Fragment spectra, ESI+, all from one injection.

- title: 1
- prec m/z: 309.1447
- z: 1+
{124.076, 8} = C7H10NO+ loss of C8H11NO4
{138.091, 8} = C8H12NO+ loss of C7H9NO4
{147.092, 10} = C9H11N2+ loss of C6H10O5
{246.113, 7} = C14H16NO3+ loss of CH5NO2
{247.144, 6} = C14H19N2O2+ loss of CH2O3
{263.141, 7}
{264.123, 6} = C14H18NO4+ loss of CH3NO
{273.120, 8}
{277.118, 9} = C14H17N2O4+ loss of CH4O
{291.095, 9}
{291.133, 42} = C15H19N2O4+ loss of H2O
{291.170, 6}
{292.114, 8}
{309.144, 100} = precursor
-> C15H21N2O5+; most likely C15H20N2O5 as [M+H]+. No structure assigned. RT 3.4 min.

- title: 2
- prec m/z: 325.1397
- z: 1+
{140.071, 100} = C7H10NO2+ loss of C8H11NO4
{173.096, 7} = C12H13O+ loss of C3H8N2O5
{183.076, 86} = C8H11N2O3+ loss of C7H10O3
{215.106, 7} = C14H15O2+ loss of CH6N2O4
{243.101, 7}
{261.116, 7}
{262.108, 10} = C14H16NO4+ loss of CH5NO2
{279.134, 10} = C14H19N2O4+ loss of CH2O2
{280.118, 9} = C14H18NO5+ loss of CH3NO
{289.112, 9}
{293.113, 7} = C14H17N2O5+ loss of CH4O
{307.127, 27}
{308.112, 15} = C15H18NO6+ loss of NH3
{325.138, 45} = precursor
-> Composition C15H21N2O6+; not identified further. This scan alone may not settle the call. RT 3.4 min.

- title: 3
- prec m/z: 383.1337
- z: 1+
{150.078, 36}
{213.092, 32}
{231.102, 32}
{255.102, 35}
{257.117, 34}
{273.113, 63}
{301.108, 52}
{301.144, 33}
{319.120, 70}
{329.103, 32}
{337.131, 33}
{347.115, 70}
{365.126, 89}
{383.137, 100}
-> Losses from the precursor: 3 H2O to 329.103. RT 3.5 min.

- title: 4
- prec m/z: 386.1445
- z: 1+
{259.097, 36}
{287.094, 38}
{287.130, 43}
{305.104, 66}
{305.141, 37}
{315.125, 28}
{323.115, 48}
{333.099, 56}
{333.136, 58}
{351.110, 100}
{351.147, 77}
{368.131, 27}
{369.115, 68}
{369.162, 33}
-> Ion formula probably C17H24NO9+. This ion alone may not settle the call. RT 3.5 min.

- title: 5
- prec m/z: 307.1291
{173.096, 9} = C12H13O+ loss of C3H6N2O4
{201.090, 10} = C13H13O2+ loss of C2H6N2O3
{215.104, 9}
{243.103, 8}
{245.131, 15}
{247.145, 20}
{261.122, 21}
{272.091, 8} = C15H14NO4+ loss of H2O + NH3
{275.103, 10} = C14H15N2O4+ loss of CH4O
{275.139, 24}
{289.117, 44}
{289.154, 32}
{290.103, 10} = C15H16NO5+ loss of NH3
{307.128, 100} = precursor
-> Ion formula probably C15H19N2O5+. RT 3.6 min.

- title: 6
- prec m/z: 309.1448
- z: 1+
{138.091, 22} = C8H12NO+ loss of C7H9NO4
{203.105, 11}
{245.128, 20}
{246.113, 12} = C14H16NO3+ loss of CH5NO2
{263.137, 19}
{264.123, 11} = C14H18NO4+ loss of CH3NO
{267.135, 17} = C13H19N2O4+ loss of C2H2O
{273.121, 19}
{274.107, 11} = C15H16NO4+ loss of H2O + NH3
{277.118, 13} = C14H17N2O4+ loss of CH4O
{291.094, 13}
{291.133, 52}
{292.117, 20} = C15H18NO5+ loss of NH3
{309.145, 100} = precursor
-> Composition C15H21N2O5+; not identified further. RT 3.6 min.

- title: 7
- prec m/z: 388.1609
{89.060, 100} = C4H9O2+
{133.086, 74} = C6H13O3+
{177.112, 24} = C8H17O4+
{289.110, 6}
{307.121, 7}
{317.105, 4}
{325.132, 5}
{335.116, 10}
{335.153, 5}
{353.128, 12}
{371.134, 5} = C17H23O9+ loss of NH3
{371.228, 26}
-> C17H26NO9+; most likely C17H22O9 as [M+NH4]+. No structure assigned. Likely class: Prenol lipids. This scan alone may not settle the call. RT 3.6 min.

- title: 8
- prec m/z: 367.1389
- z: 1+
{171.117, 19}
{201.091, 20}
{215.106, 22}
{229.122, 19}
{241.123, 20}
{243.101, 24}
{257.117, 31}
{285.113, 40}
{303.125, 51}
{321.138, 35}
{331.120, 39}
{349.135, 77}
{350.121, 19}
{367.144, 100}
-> Fragments with one fitting formula: 171.117 C13H15+. RT 3.7 min.

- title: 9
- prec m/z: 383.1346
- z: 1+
{227.107, 34} = C15H15O2+ loss of C3H8O7
{229.122, 33} = C15H17O2+ loss of C3H6O7
{231.101, 41} = C14H15O3+ loss of C4H8O6
{255.102, 34} = C16H15O3+ loss of C2H8O6
{259.096, 39} = C15H15O4+ loss of C3H8O5
{273.113, 54} = C16H17O4+ loss of C2H6O5
{301.107, 63} = C17H17O5+ loss of CH6O4
{301.144, 32}
{319.119, 86}
{337.130, 56} = C17H21O7+ loss of CH2O2
{347.113, 63} = C18H19O7+ loss of 2 H2O
{348.109, 34}
{365.128, 100}
{383.135, 100} = precursor
-> C18H23O9+; most likely C18H22O9 as [M+H]+. No structure assigned. RT 3.7 min.

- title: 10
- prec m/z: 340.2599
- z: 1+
{96.081, 21} = C6H10N+
{113.107, 10} = C6H13N2+
{114.091, 22} = C6H12NO+
{209.165, 49} = C12H21N2O+ loss of C6H13NO2
{226.192, 6} = C12H24N3O+ loss of C6H10O2
{227.176, 22} = C12H23N2O2+ loss of C6H11NO
{322.249, 100} = C18H32N3O2+ loss of H2O
{340.260, 88} = precursor
-> [M+H]+ of C18H33N3O3, probably O=C1CCCCCNC(=O)CCCCCNC(=O)CCCCCN1. Likely class: Lactams. RT 3.8 min.
Chance of each structure for C18H33N3O3 [M+H]+: O=C1CCCCCNC(=O)CCCCCNC(=O)CCCCCN1 0.75; something else 0.25

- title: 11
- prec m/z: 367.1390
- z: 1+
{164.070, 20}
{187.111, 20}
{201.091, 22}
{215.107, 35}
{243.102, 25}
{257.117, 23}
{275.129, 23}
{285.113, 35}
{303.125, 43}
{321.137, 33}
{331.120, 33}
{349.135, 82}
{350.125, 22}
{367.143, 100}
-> No annotation. RT 3.8 min.

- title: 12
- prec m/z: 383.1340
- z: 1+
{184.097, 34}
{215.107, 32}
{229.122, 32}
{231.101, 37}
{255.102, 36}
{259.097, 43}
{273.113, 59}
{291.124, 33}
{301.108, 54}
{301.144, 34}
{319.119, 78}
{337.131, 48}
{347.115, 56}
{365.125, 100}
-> Formula candidates: C19H19N4O5+ 0.11. Losses from the precursor: CH2O2 + H2O to 319.119. RT 3.8 min.

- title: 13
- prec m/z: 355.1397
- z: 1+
{203.107, 51} = C13H15O2+ loss of C4H8O6
{229.122, 45} = C15H17O2+ loss of C2H6O6
{231.101, 56} = C14H15O3+ loss of C3H8O5
{245.117, 61} = C15H17O3+ loss of C2H6O5
{273.112, 87} = C16H17O4+ loss of CH6O4
{291.123, 88} = C16H19O5+ loss of CH2O2 + H2O
{292.120, 40}
{301.108, 40} = C17H17O5+ loss of 3 H2O
{309.136, 40}
{319.120, 64}
{320.116, 42}
{337.133, 100}
{338.126, 50}
{355.139, 66} = precursor
-> C17H23O8+; most likely C17H22O8 as [M+H]+. No structure assigned. RT 3.8 min.

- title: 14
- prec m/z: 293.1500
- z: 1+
{159.117, 6} = C12H15+ loss of C3H6N2O4
{173.096, 6} = C12H13O+ loss of C3H8N2O3
{187.112, 7} = C13H15O+ loss of C2H6N2O3
{201.090, 5}
{204.139, 8} = C13H18NO+ loss of C2H3NO3
{229.120, 6}
{230.118, 6} = C14H16NO2+ loss of CH5NO2
{247.142, 6}
{248.128, 10} = C14H18NO3+ loss of CH3NO
{261.124, 18} = C14H17N2O3+ loss of CH4O
{275.101, 10}
{275.138, 22}
{276.124, 10} = C15H18NO4+ loss of NH3
{293.150, 100} = precursor
-> Ion formula probably C15H21N2O4+. RT 3.9 min.
Chance of each structure for C15H20N2O4 [M+H]+: Bripiodionen, CC(C)C1OC(=C2C(=O)C(CC(N)=O)N=C2O)C=CC1C 0.19; something else 0.81

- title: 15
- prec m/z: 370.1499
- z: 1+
{271.097, 27} = C16H15O4+ loss of CH9NO4
{289.108, 49} = C16H17O5+ loss of CH7NO3
{289.144, 30}
{306.137, 28}
{307.118, 49} = C16H19O6+ loss of CH5NO2
{317.102, 44} = C17H17O6+ loss of 2 H2O + NH3
{317.139, 46}
{334.131, 30}
{335.113, 100} = C17H19O7+ loss of H2O + NH3
{335.150, 53}
{352.141, 48}
{353.124, 81} = C17H21O8+ loss of NH3
{353.161, 30}
{370.151, 46} = precursor
-> C17H24NO8+; most likely C17H20O8 as [M+NH4]+. No structure assigned. RT 3.9 min.

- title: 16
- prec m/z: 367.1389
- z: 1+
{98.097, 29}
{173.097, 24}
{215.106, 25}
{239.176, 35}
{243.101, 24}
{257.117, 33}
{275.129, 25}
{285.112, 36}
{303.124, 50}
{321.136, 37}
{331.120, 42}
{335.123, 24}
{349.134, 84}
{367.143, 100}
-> Fragments with one fitting formula: 98.097 C6H12N+. RT 3.9 min.

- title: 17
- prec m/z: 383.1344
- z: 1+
{93.070, 44} = C7H9+
{107.086, 42} = C8H11+
{119.086, 43} = C9H11+
{159.117, 64} = C12H15+
{257.117, 42} = C16H17O3+ loss of C2H6O6
{259.097, 41} = C15H15O4+ loss of C3H8O5
{273.112, 56} = C16H17O4+ loss of C2H6O5
{301.108, 64} = C17H17O5+ loss of CH6O4
{301.143, 42}
{319.119, 71} = C17H19O6+ loss of CH2O2 + H2O
{337.129, 48} = C17H21O7+ loss of CH2O2
{347.111, 59}
{365.122, 88} = C18H21O8+ loss of H2O
{383.133, 100} = precursor
-> C18H23O9+; most likely C18H22O9 as [M+H]+. No structure assigned. RT 3.9 min.

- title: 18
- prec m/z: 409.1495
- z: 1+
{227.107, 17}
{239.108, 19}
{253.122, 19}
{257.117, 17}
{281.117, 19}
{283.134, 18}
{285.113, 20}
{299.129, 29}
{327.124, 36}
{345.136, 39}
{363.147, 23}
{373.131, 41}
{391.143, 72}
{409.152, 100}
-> No confident match or formula. RT 3.9 min.

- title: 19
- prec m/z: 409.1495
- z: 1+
{253.123, 23} = C17H17O2+ loss of C3H8O7
{257.117, 23} = C16H17O3+ loss of C4H8O6
{271.131, 20}
{281.118, 19} = C18H17O3+ loss of C2H8O6
{285.112, 29} = C17H17O4+ loss of C3H8O5
{299.129, 33} = C18H19O4+ loss of C2H6O5
{303.124, 21} = C17H19O5+ loss of C3H6O4
{317.139, 20} = C18H21O5+ loss of C2H4O4
{327.123, 42} = C19H19O5+ loss of CH6O4
{345.135, 52} = C19H21O6+ loss of CH2O2 + H2O
{363.149, 23}
{373.131, 40}
{391.141, 68}
{409.151, 100} = precursor
-> Composition C20H25O9+; not identified further. RT 4.1 min.

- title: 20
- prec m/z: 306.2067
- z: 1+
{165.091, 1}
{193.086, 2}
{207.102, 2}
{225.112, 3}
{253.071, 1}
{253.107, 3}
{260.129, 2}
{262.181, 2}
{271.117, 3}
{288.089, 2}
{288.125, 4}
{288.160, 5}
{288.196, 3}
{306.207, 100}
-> Ion formula probably C18H28NO3+. RT 4.1 min.

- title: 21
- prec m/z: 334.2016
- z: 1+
{190.159, 5} = C13H20N+ loss of C6H8O4
{193.085, 2} = C11H13O3+ loss of C8H15NO
{234.149, 3} = C14H20NO2+ loss of C5H8O2
{235.096, 2} = C13H15O4+ loss of C6H13N
{253.107, 4}
{271.118, 2}
{272.201, 14} = C18H26NO+ loss of CH2O3
{281.102, 4}
{288.125, 2}
{299.112, 5}
{316.121, 3}
{316.158, 2}
{316.191, 6} = C19H26NO3+ loss of H2O
{334.202, 100} = precursor
-> Ion formula probably C19H28NO4+. RT 4.1 min.

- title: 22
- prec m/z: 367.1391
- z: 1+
{173.096, 29} = C12H13O+ loss of C6H10O7
{215.107, 34} = C14H15O2+ loss of C4H8O6
{229.122, 28} = C15H17O2+ loss of C3H6O6
{243.101, 32} = C15H15O3+ loss of C3H8O5
{257.117, 45} = C16H17O3+ loss of C2H6O5
{275.128, 35} = C16H19O4+ loss of C2H4O4
{285.113, 52} = C17H17O4+ loss of CH6O4
{303.124, 68} = C17H19O5+ loss of CH2O2 + H2O
{303.160, 28}
{321.135, 39}
{331.119, 55} = C18H19O6+ loss of 2 H2O
{349.132, 85}
{349.173, 26}
{367.141, 100} = precursor
-> C18H23O8+; most likely C18H22O8 as [M+H]+. No structure assigned. RT 4.2 min.

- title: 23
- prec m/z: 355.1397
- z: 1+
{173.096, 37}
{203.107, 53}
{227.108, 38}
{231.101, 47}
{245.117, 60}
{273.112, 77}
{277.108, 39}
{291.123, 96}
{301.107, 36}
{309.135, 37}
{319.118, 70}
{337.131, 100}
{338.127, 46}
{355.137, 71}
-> Formula candidates: C18H19N4O4+ 0.20. Losses from the precursor: 2 H2O to 319.118, CH2O2 to 309.135, 3 H2O to 301.107, CH2O2 + H2O to 291.123. RT 4.2 min.

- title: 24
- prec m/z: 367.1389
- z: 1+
{215.107, 31} = C14H15O2+ loss of C4H8O6
{229.122, 26} = C15H17O2+ loss of C3H6O6
{243.102, 31} = C15H15O3+ loss of C3H8O5
{257.117, 32} = C16H17O3+ loss of C2H6O5
{261.113, 23} = C15H17O4+ loss of C3H6O4
{275.129, 30} = C16H19O4+ loss of C2H4O4
{285.112, 40} = C17H17O4+ loss of CH6O4
{303.123, 70} = C17H19O5+ loss of CH2O2 + H2O
{321.135, 42}
{331.118, 46} = C18H19O6+ loss of 2 H2O
{331.155, 26}
{335.123, 23}
{349.132, 76}
{367.139, 100} = precursor
-> C18H23O8+; most likely C18H22O8 as [M+H]+. No structure assigned. RT 4.3 min.

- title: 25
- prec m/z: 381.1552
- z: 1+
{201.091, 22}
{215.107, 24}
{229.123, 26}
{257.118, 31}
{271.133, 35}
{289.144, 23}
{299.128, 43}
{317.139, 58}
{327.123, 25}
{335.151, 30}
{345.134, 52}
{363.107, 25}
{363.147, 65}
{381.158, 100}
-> Losses from the precursor: 2 H2O to 345.134, 3 H2O to 327.123, CH2O2 + H2O to 317.139, C6H12O6 to 201.091. RT 4.4 min.

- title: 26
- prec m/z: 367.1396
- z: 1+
{215.107, 32} = C14H15O2+ loss of C4H8O6
{229.123, 30} = C15H17O2+ loss of C3H6O6
{243.102, 30} = C15H15O3+ loss of C3H8O5
{257.117, 39} = C16H17O3+ loss of C2H6O5
{275.128, 28} = C16H19O4+ loss of C2H4O4
{285.113, 38} = C17H17O4+ loss of CH6O4
{285.148, 24}
{303.124, 54} = C17H19O5+ loss of CH2O2 + H2O
{321.134, 43} = C17H21O6+ loss of CH2O2
{331.118, 40} = C18H19O6+ loss of 2 H2O
{331.155, 29}
{349.130, 64}
{349.168, 28}
{367.139, 100} = precursor
-> C18H23O8+; most likely C18H22O8 as [M+H]+. No structure assigned. RT 4.5 min.

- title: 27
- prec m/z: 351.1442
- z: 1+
{157.102, 19} = C12H13+ loss of C6H10O7
{199.112, 17} = C14H15O+ loss of C4H8O6
{213.127, 17} = C15H17O+ loss of C3H6O6
{217.122, 16} = C14H17O2+ loss of C4H6O5
{227.107, 19} = C15H15O2+ loss of C3H8O5
{241.123, 24} = C16H17O2+ loss of C2H6O5
{259.132, 22} = C16H19O3+ loss of C2H4O4
{269.117, 20} = C17H17O3+ loss of CH6O4
{287.129, 39} = C17H19O4+ loss of CH2O2 + H2O
{305.140, 34}
{315.124, 27} = C18H19O5+ loss of 2 H2O
{315.161, 17}
{333.136, 51}
{351.145, 100} = precursor
-> C18H23O7+; most likely C18H22O7 as [M+H]+. No structure assigned. RT 4.5 min.

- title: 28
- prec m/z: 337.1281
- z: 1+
{157.101, 14} = C12H13+ loss of C5H8O7
{203.106, 14} = C13H15O2+ loss of C4H6O5
{217.123, 16} = C14H17O2+ loss of C3H4O5
{227.107, 17} = C15H15O2+ loss of C2H6O5
{231.101, 16} = C14H15O3+ loss of C3H6O4
{245.116, 20}
{255.138, 16}
{273.113, 25} = C16H17O4+ loss of CH2O2 + H2O
{273.149, 16}
{291.124, 22}
{301.144, 19}
{319.120, 32}
{319.157, 26}
{337.128, 100} = precursor
-> Composition C17H21O7+; not identified further. RT 4.5 min.

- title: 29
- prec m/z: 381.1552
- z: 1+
{173.097, 24} = C12H13O+
{215.108, 27} = C14H15O2+ loss of C5H10O6
{229.123, 26} = C15H17O2+ loss of C4H8O6
{257.117, 25} = C16H17O3+ loss of C3H8O5
{271.133, 34} = C17H19O3+ loss of C2H6O5
{275.128, 22} = C16H19O4+ loss of C3H6O4
{299.128, 38} = C18H19O4+ loss of CH6O4
{317.139, 62} = C18H21O5+ loss of CH2O2 + H2O
{327.123, 23} = C19H19O5+ loss of 3 H2O
{335.151, 35}
{345.135, 47}
{363.146, 70}
{364.142, 26}
{381.155, 100} = precursor
-> C19H25O8+; most likely C19H24O8 as [M+H]+. No structure assigned. RT 4.5 min.

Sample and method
Source given for the study: environmental samples
Mass spectrometer: Q Exactive
Preparation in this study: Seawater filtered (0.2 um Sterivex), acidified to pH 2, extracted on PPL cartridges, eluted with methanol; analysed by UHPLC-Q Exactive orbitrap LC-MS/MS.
This injection: extract: PPL solid-phase extraction, methanol eluate; material: seawater dissolved organic matter extract
Project: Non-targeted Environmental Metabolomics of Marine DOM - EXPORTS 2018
